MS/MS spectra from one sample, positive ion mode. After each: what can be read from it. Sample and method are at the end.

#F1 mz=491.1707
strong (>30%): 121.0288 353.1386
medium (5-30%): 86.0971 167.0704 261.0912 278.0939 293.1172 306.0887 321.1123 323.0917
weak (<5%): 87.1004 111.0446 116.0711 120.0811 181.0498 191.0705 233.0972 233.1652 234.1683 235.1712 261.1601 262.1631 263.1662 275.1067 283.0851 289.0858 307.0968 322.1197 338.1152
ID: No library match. No confident formula. By mass alone: 86.0971 C5H12N+. RT 334 s.

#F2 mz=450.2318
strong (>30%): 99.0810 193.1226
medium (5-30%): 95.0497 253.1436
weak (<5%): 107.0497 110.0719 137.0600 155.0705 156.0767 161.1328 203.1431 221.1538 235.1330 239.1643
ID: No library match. Formula candidates: C20H36NO10+ (90% of fragment height). By mass alone: 99.0810 C6H11O+, 95.0497 C6H7O+. RT 316 s.

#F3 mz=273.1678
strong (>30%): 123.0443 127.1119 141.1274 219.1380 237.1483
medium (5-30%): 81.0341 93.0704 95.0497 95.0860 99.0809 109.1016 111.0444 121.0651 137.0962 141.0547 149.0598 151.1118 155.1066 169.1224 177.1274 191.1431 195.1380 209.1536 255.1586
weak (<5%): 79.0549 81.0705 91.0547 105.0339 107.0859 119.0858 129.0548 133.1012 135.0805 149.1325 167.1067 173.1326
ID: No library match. No confident formula. Neutral losses: H2O to 255.1586, 2 H2O to 237.1483. By mass alone: 155.1066 C9H15O2+, 151.1118 C10H15O+, 141.1274 C9H17O+, 141.0547 C7H9O3+, 137.0962 C9H13O+, 109.1016 C8H13+, 95.0860 C7H11+, 93.0704 C7H9+. RT 321 s.

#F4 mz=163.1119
strong (>30%): 93.0704 [C7H9+ loss of C4H6O] 107.0860 [C8H11+ loss of C3H4O] 131.0493 135.1170 [C10H15+ loss of CO] 145.1013 [C11H13+ loss of H2O] 163.1118 [C11H15O+ precursor]
medium (5-30%): 79.0549 [C6H7+ loss of C5H8O] 81.0705 [C6H9+ loss of C5H6O] 91.0548 [C7H7+ loss of C4H8O] 95.0497 [C6H7O+ loss of C5H8] 95.0861 [C7H11+ loss of C4H4O] 103.0547 [C8H7+ loss of C3H8O] 105.0703 [C8H9+ loss of C3H6O] 107.0496 [C7H7O+ loss of C4H8] 117.0702 [C9H9+ loss of C2H6O] 119.0859 [C9H11+ loss of C2H4O] 121.0651 [C8H9O+ loss of C3H6] 121.1015 [C9H13+ loss of C2H2O] 130.0779 133.1014 [C10H13+ loss of CH2O] 135.0806 [C9H11O+ loss of C2H4]
weak (<5%): 81.0342 [C5H5O+ loss of C6H10] 83.0498 [C5H7O+ loss of C6H8] 97.0653 109.0652 115.0544 133.0283 135.0443 143.0858
ID: Ion formula C11H15O+; adduct and structure open. Confidence 1.00. RT 335 s.

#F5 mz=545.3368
strong (>30%): 176.1072 [C11H14NO+] 289.1911 [C17H25N2O2+] 317.1862 [C18H25N2O3+]
medium (5-30%): 86.0971 [C5H12N+] 116.0710 [C5H10NO2+] 229.1549 [C11H21N2O3+] 430.2701 [C24H36N3O4+]
weak (<5%): 158.0966 398.2052
ID: Likely formula C29H44N4O6 ([M+H]+, ion C29H45N4O6+). Confidence 0.78. RT 318 s.

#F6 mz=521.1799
strong (>30%): 121.0287 [C7H5O2+] 383.1490 [C22H23O6+]
medium (5-30%): 107.0496 [C7H7O+] 167.0703 [C9H11O3+] 201.0910 [C13H13O2+] 229.0860 [C14H13O3+] 231.1019 [C14H15O3+] 248.0832 263.1067 [C18H15O2+] 276.0781 290.0936 291.1015 [C19H15O3+] 293.0813 [C18H13O4+] 307.0964 [C19H15O4+] 308.1043 319.0966 [C20H15O4+] 323.1276 [C20H19O4+] 336.0992 337.1070 [C20H17O5+] 351.1227 [C21H19O5+] 353.1019 [C20H17O6+] 368.1255 [C21H20O6+•]
weak (<5%): 170.0726 186.0676 231.0804 245.0961 247.0753 261.0912 262.0988 275.0705 277.0859 305.0808 321.0757 [C19H13O5+] 335.0915 350.1147 352.1303
ID: Likely formula C29H28O9 ([M+H]+, ion C29H29O9+). Confidence 0.71. RT 335 s.

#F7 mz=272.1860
strong (>30%): 76.0400 [C2H6NO2+] 95.0861 [C7H11+] 119.0859 [C9H11+] 161.1326 [C12H17+] 179.1432 [C12H19O+ loss of C2H7NO3] 254.1751 [C14H24NO3+ loss of H2O]
medium (5-30%): 79.0549 [C6H7+] 81.0705 [C6H9+] 91.0548 [C7H7+] 93.0705 [C7H9+] 105.0703 [C8H9+] 107.0860 [C8H11+] 109.1016 [C8H13+] 121.1015 [C9H13+] 133.1014 [C10H13+] 135.1170 [C10H15+] 137.0962 [C9H13O+] 137.1326 [C10H17+] 151.1483 [C11H19+] 208.1696 [C13H22NO+ loss of CH2O2 + H2O] 222.1490 [C13H20NO2+ loss of CH6O2]
weak (<5%): 83.0498 [C5H7O+] 95.0497 97.0653 100.0762 123.0806 208.1333 227.1280 236.1639 240.1595 272.1880 [C14H26NO4+ precursor]
ID: Tentatively the lipid FA 12:1;O amide of glycine (C14H25NO4, [M+H]+). Confidence 0.66. RT 335 s.

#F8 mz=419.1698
strong (>30%): 167.0704 [C9H11O3+] 315.0864 [C17H15O6+] 330.1098 [C18H18O6+•]
medium (5-30%): 107.0496 [C7H7O+] 159.0805 [C11H11O+] 173.0598 [C11H9O2+] 187.0754 [C12H11O2+] 205.0860 [C12H13O3+] 217.0860 [C13H13O3+] 247.0967 [C14H15O4+] 269.0807 [C16H13O4+] 291.1015 [C19H15O3+] 323.1275 [C20H19O4+ loss of C2H8O4] 343.1177 [C19H19O6+ loss of C3H8O2] 351.1226 [C21H19O5+ loss of CH8O3] 383.1490 [C22H23O6+ loss of 2 H2O]
weak (<5%): 131.0857 145.0648 219.1017 248.0830 263.1069 271.0964 279.1016 307.0963 308.1044 310.0840 319.0960 331.1178 337.1073 339.1225 352.1307 368.1252 369.1330 [C21H21O6+ loss of CH6O2] 401.1594 [C22H25O7+ loss of H2O]
ID: [M+H]+ of C22H26O8; best candidate, uncertain: syringaresinol, COc1cc(C2OCC3C(c4cc(OC)c(O)c(OC)c4)OCC23)cc(OC)c1O. Confidence 0.67. RT 327 s.
Structure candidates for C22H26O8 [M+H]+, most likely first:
- 0.67 syringaresinol, COc1cc(C2OCC3C(c4cc(OC)c(O)c(OC)c4)OCC23)cc(OC)c1O
- 0.33 other

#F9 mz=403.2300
strong (>30%): 331.2091 [C15H32NaO6+ loss of C3H4O2] 403.2304 [C18H36NaO8+ precursor]
medium (5-30%): 265.1070
weak (<5%): 167.0703 [C9H11O3+]
ID: Tentative composition C18H36NaO8+. Another ion of the same compound would help confirm this. Confidence 0.73. RT 331 s.

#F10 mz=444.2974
strong (>30%): 444.2965 [C23H42NO7+ precursor]
medium (5-30%): 85.0290 [C4H5O2+] 95.0861 [C7H11+] 99.0810 [C6H11O+] 109.0652 [C7H9O+] 144.1021 [C7H14NO2+] 151.0755 [C9H11O2+] 155.1068 [C9H15O2+] 223.1694 [C14H23O2+] 241.1072 [C12H17O5+] 253.1071 367.2115 [C20H31O6+ loss of C3H11NO] 426.2854 [C23H40NO6+ loss of H2O]
weak (<5%): 79.0549 [C6H7+] 81.0705 [C6H9+] 85.0654 [C5H9O+] 91.0548 [C7H7+] 93.0704 [C7H9+] 97.0653 [C6H9O+] 107.0860 [C8H11+] 109.1016 [C8H13+] 117.0702 [C9H9+] 119.0858 [C9H11+] 121.1015 [C9H13+] 123.0808 [C8H11O+] 131.0858 [C10H11+] 137.0962 [C9H13O+] 141.1275 [C9H17O+] 169.1224 [C10H17O2+] 177.1639 [C13H21+] 187.1483 [C14H19+] 205.1589 [C14H21O+] 219.1746 [C15H23O+] 247.1695 265.1799 [C16H25O3+] 349.2012 [C20H29O5+ loss of C3H13NO2]
ID: Tentative composition C23H42NO7+. Confidence 0.59. RT 331 s.

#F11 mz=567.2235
strong (>30%): 153.0547 [C8H9O3+] 167.0704 [C9H11O3+] 187.0755 [C12H11O2+] 339.1228 [C20H19O5+]
medium (5-30%): 105.0703 [C8H9+] 107.0495 [C7H7O+] 111.0444 [C6H7O2+] 125.0599 [C7H9O2+] 133.0650 [C9H9O+] 137.0598 [C8H9O2+] 147.0442 [C9H7O2+] 161.0598 [C10H9O2+] 175.0755 [C11H11O2+] 179.0703 [C10H11O3+] 191.0704 [C11H11O3+] 199.0755 [C13H11O2+] 209.0806 [C11H13O4+] 249.0912 [C17H13O2+] 251.1068 [C17H15O2+] 261.0911 [C18H13O2+] 264.0783 276.0782 277.0858 [C18H13O3+] 279.1016 [C18H15O3+] 281.1172 [C18H17O3+] 289.0877 [C19H13O3+] 291.1018 [C19H15O3+] 307.0965 [C19H15O4+] 308.1043 309.1120 [C19H17O4+] 319.0968 [C20H15O4+] 321.1120 [C20H17O4+] 323.1273 [C20H19O4+] 341.1384 [C20H21O5+] 351.1228 [C21H19O5+] 353.1386 [C21H21O5+]
ID: Tentative composition C31H35O10+. Confidence 0.77. RT 325 s.

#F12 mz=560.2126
strong (>30%): 191.0705 [C11H11O3+] 293.0810 [C18H13O4+] 325.1073 [C19H17O5+] 355.1179 [C20H19O6+] 357.1335 [C20H21O6+] 373.1284 [C20H21O7+]
medium (5-30%): 131.0494 [C9H7O+] 161.0599 [C10H9O2+] 167.0705 [C9H11O3+] 173.0600 [C11H9O2+] 175.0755 [C11H11O2+] 233.0814 [C13H13O4+] 237.0910 [C16H13O2+] 265.0861 [C17H13O3+] 294.0886 295.0965 [C18H15O4+] 297.1125 [C18H17O4+] 323.0915 [C19H15O5+] 341.1022 [C19H17O6+] 387.1440 [C21H23O7+] 405.1549 [C21H25O8+]
weak (<5%): 145.0650 177.0548 177.0908 187.0757 203.0706 [C12H11O3+] 233.0596 247.0759 264.0784 277.0864 279.1019 280.0732 281.0811 307.0963 [C19H15O4+] 324.0994 337.1076
ID: Tentative composition C28H34NO11+. Confidence 0.84. RT 318 s.

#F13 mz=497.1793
strong (>30%): 137.0599 [C8H9O2+] 177.0549 [C10H9O3+] 311.0916 [C18H15O5+] 433.1650 [C26H25O6+ loss of CH2O2 + H2O]
medium (5-30%): 88.0400 112.0397 122.0273 130.0501 146.0270 149.0598 [C9H9O2+] 151.0392 [C8H7O3+] 161.0600 [C10H9O2+] 162.0221 164.0377 184.0736 [C9H12O4+•] 249.0913 [C17H13O2+] 271.0965 [C16H15O4+] 274.0919 277.0862 [C18H13O3+] 283.0964 [C17H15O4+] 299.0917 [C17H15O5+] 306.0642 308.0800 315.0867 [C17H15O6+] 329.1016 [C18H17O6+] 401.1386 [C25H21O5+ loss of C2H8O4] 421.1656 [C25H25O6+ loss of C2H4O3] 449.1591 [C26H25O7+ loss of CH4O2] 479.1693 [C27H27O8+ loss of H2O]
weak (<5%): 127.0393 [C6H7O3+] 167.0704 [C9H11O3+] 251.0705 [C16H11O3+] 268.0728 285.1119 [C17H17O4+] 297.1126 [C18H17O4+] 309.1144
ID: Likely formula C27H28O9 ([M+H]+, ion C27H29O9+). Confidence 0.86. RT 320 s.

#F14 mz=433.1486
strong (>30%): 181.0497 [C9H9O4+] 221.0810 [C12H13O4+] 403.1391 [C21H23O8+ loss of CH2O]
medium (5-30%): 107.0496 [C7H7O+] 123.0554 161.0599 [C10H9O2+] 167.0704 [C9H11O3+] 193.0861 [C11H13O3+] 207.0654 [C11H11O4+] 249.0759 [C13H13O5+]
weak (<5%): 79.0549 95.0497 99.0446 105.0703 123.0443 133.0651 137.0599 139.1119 146.0815 153.0546 155.0705 171.0655 177.0545 183.0652 [C9H11O4+] 189.0550 191.0703 195.0996 209.0808 [C11H13O4+] 233.0806 235.0965 333.2036 351.2146
ID: Likely formula C22H24O9 ([M+H]+, ion C22H25O9+). Confidence 0.84. RT 325 s.
Structure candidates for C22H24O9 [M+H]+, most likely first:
- 0.18 C=C(C(=O)c1cc(OC)c(O)c(OC)c1)C(CO)C(=O)c1cc(OC)c(O)c(OC)c1
- 0.09 COc1cc(C2OC(=O)C3C(c4cc(OC)c(O)c(OC)c4)OCC23)cc(OC)c1O (in silico)
- 0.73 other

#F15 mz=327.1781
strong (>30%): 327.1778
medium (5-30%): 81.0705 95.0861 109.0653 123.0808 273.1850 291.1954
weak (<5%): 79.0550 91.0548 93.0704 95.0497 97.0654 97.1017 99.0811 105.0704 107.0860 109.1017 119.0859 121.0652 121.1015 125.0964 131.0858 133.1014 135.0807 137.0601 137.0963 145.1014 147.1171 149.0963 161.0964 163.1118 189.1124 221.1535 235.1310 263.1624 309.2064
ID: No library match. No confident formula. Neutral losses: CH2O2 + H2O to 263.1624. By mass alone: 163.1118 C11H15O+, 149.0963 C10H13O+, 147.1171 C11H15+, 145.1014 C11H13+, 137.0963 C9H13O+, 135.0807 C9H11O+, 133.1014 C10H13+, 131.0858 C10H11+, 125.0964 C8H13O+, 123.0808 C8H11O+, 121.1015 C9H13+, 121.0652 C8H9O+, 119.0859 C9H11+, 109.1017 C8H13+, 109.0653 C7H9O+, 107.0860 C8H11+, 105.0704 C8H9+, 99.0811 C6H11O+, 97.1017 C7H13+, 97.0654 C6H9O+, 95.0861 C7H11+, 95.0497 C6H7O+, 93.0704 C7H9+, 91.0548 C7H7+, 81.0705 C6H9+, 79.0550 C6H7+. Possible markers: 91.0548 (benzyl or tropylium). RT 321 s.

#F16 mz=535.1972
strong (>30%): 137.0599 [C8H9O2+] 337.1072 [C20H17O5+]
medium (5-30%): 131.0493 [C9H7O+] 147.0443 [C9H7O2+] 151.0754 [C9H11O2+] 161.0599 [C10H9O2+] 167.0706 [C9H11O3+] 175.0755 [C11H11O2+] 177.0549 [C10H9O3+] 185.0600 [C12H9O2+] 191.0706 [C11H11O3+] 203.0703 [C12H11O3+] 215.0702 [C13H11O3+] 265.0862 [C17H13O3+] 277.0862 [C18H13O3+] 283.0974 [C17H15O4+] 285.1139 [C17H17O4+] 291.1012 [C19H15O3+] 297.1124 [C18H17O4+] 301.0857 [C20H13O3+] 305.0813 [C19H13O4+] 307.0964 [C19H15O4+] 309.1116 [C19H17O4+] 315.1252 319.0967 [C20H15O4+] 331.0963 [C21H15O4+] 333.1126 [C21H17O4+] 345.1126 [C22H17O4+] 351.1232 [C21H19O5+] 363.1232 [C22H19O5+] 437.1382 [C28H21O5+ loss of C2H10O4] 455.1493 [C28H23O6+ loss of C2H8O3] 457.1654 [C28H25O6+ loss of C2H6O3] 469.1642 [C29H25O6+ loss of CH6O3] 487.1756 [C29H27O7+ loss of CH4O2] 499.1752 [C30H27O7+ loss of 2 H2O]
ID: Likely formula C30H30O9 ([M+H]+, ion C30H31O9+). Confidence 0.83. RT 333 s.
Structure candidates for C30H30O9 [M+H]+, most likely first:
- 0.43 COc1cc(C2Oc3c(OC)cc(C4Oc5c(OC)cc(C=CC=O)cc5C4CO)cc3C2CO)ccc1O
- 0.57 other

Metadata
Organism: Mus musculus
Mass spectrometer: Q Exactive
Study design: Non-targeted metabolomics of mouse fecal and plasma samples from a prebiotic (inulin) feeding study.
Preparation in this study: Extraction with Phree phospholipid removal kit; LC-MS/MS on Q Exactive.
Extract: Phree phospholipid removal kit
Treatment: inulin prebiotic
Study: Plasma and Fecal Samples
Keywords: metabolomics, plasma
Repository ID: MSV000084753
